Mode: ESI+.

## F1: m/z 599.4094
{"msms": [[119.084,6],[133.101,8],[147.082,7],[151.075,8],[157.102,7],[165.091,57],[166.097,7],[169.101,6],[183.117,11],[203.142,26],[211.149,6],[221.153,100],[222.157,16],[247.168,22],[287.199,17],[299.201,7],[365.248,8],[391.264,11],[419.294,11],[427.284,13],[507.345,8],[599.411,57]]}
Tentative composition C40H55O4+. Class: Prenol lipids. Retention 443 s.
Assigned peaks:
m/z 599.411 C40H55O4+ (precursor)
m/z 507.345 C33H47O4+ (loss of C7H8)
m/z 427.284 C27H39O4+
m/z 419.294 C29H39O2+
m/z 391.264 C27H35O2+
m/z 365.248 C25H33O2+
m/z 299.201 C20H27O2+
m/z 287.199 C19H27O2+
m/z 247.168 C16H23O2+
m/z 221.153 C14H21O2+
m/z 203.142 C14H19O+
m/z 183.117 C14H15+
m/z 169.101 C13H13+
m/z 165.091 C10H13O2+
m/z 157.102 C12H13+
m/z 151.075 C9H11O2+
m/z 133.101 C10H13+
m/z 119.084 C9H11+

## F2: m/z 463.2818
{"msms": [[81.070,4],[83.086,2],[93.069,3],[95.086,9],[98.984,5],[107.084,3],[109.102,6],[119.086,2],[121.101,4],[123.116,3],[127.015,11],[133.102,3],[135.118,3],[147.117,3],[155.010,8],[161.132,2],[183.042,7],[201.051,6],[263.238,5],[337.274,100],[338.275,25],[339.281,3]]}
Tentatively CCCCCC=CCC=CCCCCCCCC(=O)OCC(O)COP(=O)(O)OCC or a related isomer (C23H43O7P, [M+H]+). Retention 446 s.
Ranked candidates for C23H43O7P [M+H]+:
CCCCCC=CCC=CCCCCCCCC(=O)OCC(O)COP(=O)(O)OCC 0.41
CCCCCC=CCC=CCCCCCCCC(=O)OC(CO)COP(=O)(O)OCC (in silico) 0.05
none of these 0.54
Assigned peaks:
m/z 337.274 C21H37O3+
m/z 263.238 C18H31O+
m/z 201.051 C5H14O6P+
m/z 183.042 C5H12O5P+
m/z 155.010 C3H8O5P+
m/z 127.015 C2H8O4P+
m/z 121.101 C9H13+
m/z 109.102 C8H13+
m/z 98.984 H4O4P+
m/z 95.086 C7H11+
m/z 81.070 C6H9+

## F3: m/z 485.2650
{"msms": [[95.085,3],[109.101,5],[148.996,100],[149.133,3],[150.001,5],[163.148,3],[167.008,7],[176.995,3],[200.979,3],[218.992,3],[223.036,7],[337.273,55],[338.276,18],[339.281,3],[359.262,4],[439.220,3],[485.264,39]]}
Tentatively CCCCCC=CCC=CCCCCCCCC(=O)OCC(O)COP(=O)(O)OCC or a related isomer (C23H43O7P, [M+Na]+). Retention 448 s.
Ranked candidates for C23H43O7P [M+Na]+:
CCCCCC=CCC=CCCCCCCCC(=O)OCC(O)COP(=O)(O)OCC 0.35
CCCCCC=CCC=CCCCCCCCC(=O)OCC(O)COP(=O)(OC)OC (in silico) 0.07
none of these 0.58
Assigned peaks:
m/z 485.264 C23H43NaO7P+ (precursor)
m/z 337.273 C21H37O3+
m/z 167.008 C2H9NaO5P+
m/z 148.996 C2H7NaO4P+
m/z 109.101 C8H13+

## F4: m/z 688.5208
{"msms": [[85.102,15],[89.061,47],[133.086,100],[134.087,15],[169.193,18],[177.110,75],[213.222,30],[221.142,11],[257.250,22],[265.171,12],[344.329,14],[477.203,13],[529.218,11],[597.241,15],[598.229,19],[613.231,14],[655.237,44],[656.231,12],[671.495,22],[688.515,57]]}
Likely formula C34H70O12 ([M+NH4]+, ion C34H74NO12+). Retention 470 s.

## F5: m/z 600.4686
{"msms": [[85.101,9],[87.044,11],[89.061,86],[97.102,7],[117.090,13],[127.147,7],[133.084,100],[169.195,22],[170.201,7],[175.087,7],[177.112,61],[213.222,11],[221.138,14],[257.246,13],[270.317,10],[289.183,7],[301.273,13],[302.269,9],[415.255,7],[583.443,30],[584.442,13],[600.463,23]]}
Tentatively Polidocanol, CCCCCCCCCCCCOCCOCCOCCOCCOCCOCCOCCOCCOCCO or a related isomer (C30H62O10, [M+NH4]+). Retention 471 s.

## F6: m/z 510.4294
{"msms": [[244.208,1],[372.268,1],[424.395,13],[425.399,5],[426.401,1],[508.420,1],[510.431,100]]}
Tentative formulas, best first: C34H56NO2+ (score 0.68, explains 64%). The first would be C34H55NO2 as [M+H]+. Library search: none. Retention 477 s.

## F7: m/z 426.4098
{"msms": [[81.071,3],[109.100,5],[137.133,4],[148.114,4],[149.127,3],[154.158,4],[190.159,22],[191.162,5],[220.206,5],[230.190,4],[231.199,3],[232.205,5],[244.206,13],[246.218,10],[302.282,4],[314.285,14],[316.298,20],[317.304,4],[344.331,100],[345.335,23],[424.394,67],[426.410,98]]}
Tentative composition C30H52N+. Retention 505 s.
Assigned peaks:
m/z 426.410 C30H52N+ (precursor)
m/z 344.331 C24H42N+ (loss of C6H10)
m/z 316.298 C22H38N+
m/z 314.285 C22H36N+
m/z 244.206 C17H26N+
m/z 232.205 C16H26N+
m/z 230.190 C16H24N+
m/z 220.206 C15H26N+
m/z 190.159 C13H20N+
m/z 137.133 C10H17+
m/z 109.100 C8H13+

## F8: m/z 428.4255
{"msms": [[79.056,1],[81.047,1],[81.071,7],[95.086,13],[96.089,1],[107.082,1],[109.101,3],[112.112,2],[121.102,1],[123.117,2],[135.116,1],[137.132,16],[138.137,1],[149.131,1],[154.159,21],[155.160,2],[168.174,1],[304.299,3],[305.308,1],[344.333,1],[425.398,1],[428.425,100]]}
Tentative composition C30H54N+. Retention 515 s.
Assigned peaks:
m/z 428.425 C30H54N+ (precursor)
m/z 304.299 C21H38N+
m/z 168.174 C11H22N+
m/z 154.159 C10H20N+
m/z 149.131 C11H17+
m/z 137.132 C10H17+
m/z 135.116 C10H15+
m/z 123.117 C9H15+
m/z 112.112 C7H14N+
m/z 109.101 C8H13+
m/z 95.086 C7H11+
m/z 81.071 C6H9+

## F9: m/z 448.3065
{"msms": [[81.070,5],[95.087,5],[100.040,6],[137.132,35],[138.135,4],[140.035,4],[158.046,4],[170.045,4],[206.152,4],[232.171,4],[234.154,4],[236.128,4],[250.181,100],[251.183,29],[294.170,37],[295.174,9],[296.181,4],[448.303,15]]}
Small ions: 137.132 C10H17+, 100.040 C4H6NO2+, 81.070 C6H9+. Formula: undetermined. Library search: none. Retention 529 s.

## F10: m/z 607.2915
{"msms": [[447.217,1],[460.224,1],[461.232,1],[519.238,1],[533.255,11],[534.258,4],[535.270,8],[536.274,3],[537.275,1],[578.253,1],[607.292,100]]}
Tentative formulas, best first: C35H43O9+ (score 0.14, explains 95%). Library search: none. Retention 539 s.

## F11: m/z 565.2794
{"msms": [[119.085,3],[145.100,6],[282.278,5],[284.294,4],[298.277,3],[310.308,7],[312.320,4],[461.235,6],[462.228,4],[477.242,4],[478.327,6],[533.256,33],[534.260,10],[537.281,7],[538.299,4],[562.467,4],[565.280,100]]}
Likely formula C34H36N4O4 ([M+H]+, ion C34H37N4O4+). This scan alone may not settle the call. Retention 541 s.
Ranked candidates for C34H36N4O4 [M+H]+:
C=Cc1c2[nH]c(c1C)C=C1NC(=C3c4[nH]c(c(C)c4C(=O)C3C(=O)OC)C=c3[nH]c(c(C=O)c3CC)=C2)C(CC)C1C 0.08
C=Cc1c2[nH]c(c1C)C=C1NC(=C3c4[nH]c(c(C)c4C(=O)C3C=O)C=c3[nH]c(c(C)c3CC)=C2)C(CCC(=O)O)C1C 0.03
none of these 0.89
Assigned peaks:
m/z 565.280 C34H37N4O4+ (precursor)
m/z 533.256 C33H33N4O3+ (loss of CH4O)
m/z 461.235 C30H29N4O+
m/z 145.100 C11H13+
m/z 119.085 C9H11+

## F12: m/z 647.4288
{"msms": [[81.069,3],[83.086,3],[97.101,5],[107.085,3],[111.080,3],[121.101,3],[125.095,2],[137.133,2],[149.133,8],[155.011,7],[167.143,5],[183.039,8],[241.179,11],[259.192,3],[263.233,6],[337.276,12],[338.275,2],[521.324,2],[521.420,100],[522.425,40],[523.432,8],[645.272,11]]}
Likely formula C34H63O9P ([M+H]+, ion C34H64O9P+). Retention 543 s.
Ranked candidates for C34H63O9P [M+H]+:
CCCCCC=CCC=CCCCCCCCC(=O)OC(COC(=O)CCCCCCCCCCO)COP(=O)(O)OCC (in silico) 0.11
CCCCCC=CCC=CCCCCCCCC(=O)OCC(COP(=O)(O)OCC)OC(=O)CCCCCCCCCCO (in silico) 0.05
none of these 0.84
Assigned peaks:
m/z 523.432 C32H59O5+
m/z 521.420 C32H57O5+
m/z 241.179 C14H25O3+
m/z 167.143 C11H19O+
m/z 155.011 C3H8O5P+
m/z 149.133 C11H17+
m/z 97.101 C7H13+

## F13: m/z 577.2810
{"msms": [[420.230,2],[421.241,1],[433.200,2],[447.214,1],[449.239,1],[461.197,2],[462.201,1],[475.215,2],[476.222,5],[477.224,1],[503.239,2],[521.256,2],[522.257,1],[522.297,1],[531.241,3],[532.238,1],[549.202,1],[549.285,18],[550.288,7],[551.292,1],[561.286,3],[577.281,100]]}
Losses from the precursor: CO to 549.285, C2H6O to 531.241. Formula: undetermined. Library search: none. Retention 562 s.

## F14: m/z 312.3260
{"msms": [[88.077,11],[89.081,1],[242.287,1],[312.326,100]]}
Ion formula C20H42NO+; adduct and structure open. This scan alone may not settle the call. Retention 564 s.

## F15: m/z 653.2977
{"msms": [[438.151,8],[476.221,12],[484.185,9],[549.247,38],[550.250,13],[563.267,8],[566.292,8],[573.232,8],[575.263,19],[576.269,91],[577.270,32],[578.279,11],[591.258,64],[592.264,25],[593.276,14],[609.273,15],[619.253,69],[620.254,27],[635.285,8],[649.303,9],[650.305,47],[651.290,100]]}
Tentative composition C37H41N4O7+. Retention 564 s.
Ranked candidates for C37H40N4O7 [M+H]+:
Haplophytine, COc1c(C23CCN(C)C4(CCC(=O)N4c4c(O)cccc42)C3=O)cc2c(c1OC)N(C)C1C=CC34CCCN5CCC21C53OC(=O)C4 0.30
COc1c(C23CCN(C)C45CCC(=O)N(c6c(O)cccc62)C34O5)cc2c(c1OC)N(C)C1C=CC34CCCN5CCC21C53OC(=O)C4 0.06
C=Cc1c(C)c2cc3nc(c4c5nc(cc6[nH]c(cc1[nH]2)c(C)c6CC)C(C)=C5C(=O)OC4(OC)C(=O)OC)C(CCC(=O)OC)C3C 0.05
none of these 0.59
Assigned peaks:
m/z 635.285 C37H39N4O6+ (loss of H2O)
m/z 619.253 C36H35N4O6+ (loss of CH6O)
m/z 609.273 C35H37N4O6+ (loss of C2H4O)
m/z 593.276 C35H37N4O5+ (loss of C2H4O2)
m/z 591.258 C35H35N4O5+ (loss of C2H6O2)
m/z 578.279 C36H38N2O5+•
m/z 576.269 C32H38N3O7+ (loss of C5H3N)
m/z 575.263 C35H35N4O4+ (loss of C2H6O3)
m/z 573.232 C31H33N4O7+ (loss of C6H8)
m/z 566.292 C36H40NO5+ (loss of CHN3O2)
m/z 563.267 C34H35N4O4+ (loss of C3H6O3)
m/z 549.247 C33H33N4O4+
m/z 484.185 C28H26N3O5+
m/z 476.221 C32H30NO3+

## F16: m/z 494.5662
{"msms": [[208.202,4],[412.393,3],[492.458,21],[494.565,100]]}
Ion formula C34H72N+; adduct and structure open. This scan alone may not settle the call. Retention 569 s.

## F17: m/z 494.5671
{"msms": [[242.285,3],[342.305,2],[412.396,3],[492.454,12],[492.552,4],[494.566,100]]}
Tentative composition C34H72N+. This scan alone may not settle the call. Retention 571 s.

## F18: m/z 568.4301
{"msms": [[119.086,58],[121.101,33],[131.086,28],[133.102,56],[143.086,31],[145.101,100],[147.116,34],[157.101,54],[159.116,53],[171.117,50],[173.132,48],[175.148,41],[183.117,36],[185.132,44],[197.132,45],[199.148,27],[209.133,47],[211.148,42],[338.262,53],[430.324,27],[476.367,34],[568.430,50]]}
Small ions: 173.132 C13H17+, 171.117 C13H15+, 159.116 C12H15+, 157.101 C12H13+, 147.116 C11H15+, 145.101 C11H13+, 143.086 C11H11+, 133.102 C10H13+, 131.086 C10H11+, 121.101 C9H13+, 119.086 C9H11+. Tentative formulas, best first: C31H58N3O6+ (score 0.25, explains 95%). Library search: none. Retention 580 s.

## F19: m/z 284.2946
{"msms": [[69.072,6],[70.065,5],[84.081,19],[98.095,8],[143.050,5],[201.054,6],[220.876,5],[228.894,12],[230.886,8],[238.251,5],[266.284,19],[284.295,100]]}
Likely formula C18H37NO ([M+H]+, ion C18H38NO+). Retention 588 s.

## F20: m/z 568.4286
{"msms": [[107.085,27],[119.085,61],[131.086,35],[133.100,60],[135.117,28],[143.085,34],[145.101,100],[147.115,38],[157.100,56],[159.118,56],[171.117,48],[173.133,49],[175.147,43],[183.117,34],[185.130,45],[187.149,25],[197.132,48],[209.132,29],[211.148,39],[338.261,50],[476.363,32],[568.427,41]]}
Small ions: 173.133 C13H17+, 171.117 C13H15+, 145.101 C11H13+, 143.085 C11H11+, 135.117 C10H15+, 131.086 C10H11+, 119.085 C9H11+, 107.085 C8H11+. Formula: undetermined. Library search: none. Retention 590 s.

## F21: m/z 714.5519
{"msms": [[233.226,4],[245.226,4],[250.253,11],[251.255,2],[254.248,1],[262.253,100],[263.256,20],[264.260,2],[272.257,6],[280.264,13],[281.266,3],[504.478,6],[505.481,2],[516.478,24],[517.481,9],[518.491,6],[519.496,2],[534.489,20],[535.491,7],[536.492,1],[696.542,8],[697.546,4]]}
A weak lead: HexCer 34:2;O3, C40H75NO9, [M+H]+. Retention 597 s.
Assigned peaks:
m/z 696.542 C40H74NO8+ (loss of H2O)
m/z 534.489 C34H64NO3+
m/z 518.491 C34H64NO2+
m/z 516.478 C34H62NO2+
m/z 504.478 C33H62NO2+
m/z 280.264 C18H34NO+
m/z 272.257 C16H34NO2+
m/z 262.253 C18H32N+
m/z 250.253 C17H32N+
m/z 233.226 C17H29+

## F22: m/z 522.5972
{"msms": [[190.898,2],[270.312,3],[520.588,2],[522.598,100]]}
Ion formula C36H76N+; adduct and structure open. Retention 642 s.

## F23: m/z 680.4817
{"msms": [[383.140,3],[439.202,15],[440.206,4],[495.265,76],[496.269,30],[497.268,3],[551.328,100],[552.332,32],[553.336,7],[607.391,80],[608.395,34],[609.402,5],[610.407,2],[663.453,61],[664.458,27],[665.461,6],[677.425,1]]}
[M+NH4]+ of C42H63O4P, probably Tris(2,4-di-tert-butylphenyl)phosphate, CC(C)(C)c1ccc(OP(=O)(Oc2ccc(C(C)(C)C)cc2C(C)(C)C)Oc2ccc(C(C)(C)C)cc2C(C)(C)C)c(C(C)(C)C)c1. Class: Organic phosphoric acids and derivatives. Retention 710 s.
Ranked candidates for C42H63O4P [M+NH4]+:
Tris(2,4-di-tert-butylphenyl)phosphate, CC(C)(C)c1ccc(OP(=O)(Oc2ccc(C(C)(C)C)cc2C(C)(C)C)Oc2ccc(C(C)(C)C)cc2C(C)(C)C)c(C(C)(C)C)c1 0.80
none of these 0.20
Assigned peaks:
m/z 663.453 C42H64O4P+ (loss of NH3)
m/z 609.402 C38H58O4P+ (loss of C4H9N)
m/z 607.391 C38H56O4P+ (loss of C4H11N)
m/z 551.328 C34H48O4P+
m/z 495.265 C30H40O4P+
m/z 439.202 C26H32O4P+

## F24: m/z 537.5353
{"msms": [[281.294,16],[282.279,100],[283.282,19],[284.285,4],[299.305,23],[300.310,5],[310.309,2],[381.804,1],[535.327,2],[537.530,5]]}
Tentatively N-[2-(hexadecanoylamino)ethyl]hexadecanamide, CCCCCCCCCCCCCCCC(=O)NCCNC(=O)CCCCCCCCCCCCCCC or a related isomer (C34H68N2O2, [M+H]+). Retention 718 s.
Ranked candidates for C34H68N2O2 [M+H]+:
N-[2-(hexadecanoylamino)ethyl]hexadecanamide, CCCCCCCCCCCCCCCC(=O)NCCNC(=O)CCCCCCCCCCCCCCC 0.68
none of these 0.32
Assigned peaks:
m/z 537.530 C34H69N2O2+ (precursor)
m/z 299.305 C18H39N2O+
m/z 282.279 C18H36NO+
m/z 281.294 C18H37N2+

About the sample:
Source given for the study: food metagenome
Acquired on: maXis
Preparation in this study: Standard ethanol extraction; C18 reversed-phase UHPLC; Bruker maXis Impact QTOF, positive polarity data-dependent LC-MS/MS.
Material: lime leaf
Extract: ethanol
Method: dilution 1x
Dataset: GFOP - Food - Plate16 fruit/veg
